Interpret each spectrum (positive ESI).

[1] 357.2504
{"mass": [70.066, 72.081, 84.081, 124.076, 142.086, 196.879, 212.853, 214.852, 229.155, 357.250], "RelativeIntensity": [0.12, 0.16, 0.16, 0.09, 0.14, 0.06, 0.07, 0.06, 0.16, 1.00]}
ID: Tentative formulas, best first: C17H33N4O4+ (score 0.09, explains 69%). Small ions: 142.086 C7H12NO2+, 124.076 C7H10NO+, 84.081 C5H10N+, 72.081 C4H10N+, 70.066 C4H8N+. Often a marker: 84.081 (lysine or pipecolate immonium), 70.066 (proline immonium); isomers are possible. Eluted at 17 s.

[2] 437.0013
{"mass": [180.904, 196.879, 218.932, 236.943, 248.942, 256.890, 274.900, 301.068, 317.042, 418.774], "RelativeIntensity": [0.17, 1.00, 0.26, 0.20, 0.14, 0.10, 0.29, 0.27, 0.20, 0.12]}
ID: Reads as inorganic or metal-containing ion. Estimated probability 0.65. Eluted at 18 s.

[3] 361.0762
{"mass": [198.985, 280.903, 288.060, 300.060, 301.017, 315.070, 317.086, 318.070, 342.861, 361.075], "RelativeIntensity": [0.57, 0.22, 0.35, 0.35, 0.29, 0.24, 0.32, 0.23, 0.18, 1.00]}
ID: Tentative formulas, best first: C17H15FN2O4P+ (score 0.28, explains 70%). Mass differences fit HNCO to 318.070, CO2 to 317.086, CH2O2 to 315.070. Eluted at 19 s.

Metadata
Species: Homo sapiens
Mass spectrometer: Q Exactive
Sample: method: C18 reverse phase, positive ESI, Q Exactive; time: day 7; clinical group: Staphylococcus aureus device infection; treatment: bacteriophage therapy with antibiotics; extract: methanol-water (4:1); material: saliva swab
Dataset: Bacteriophage
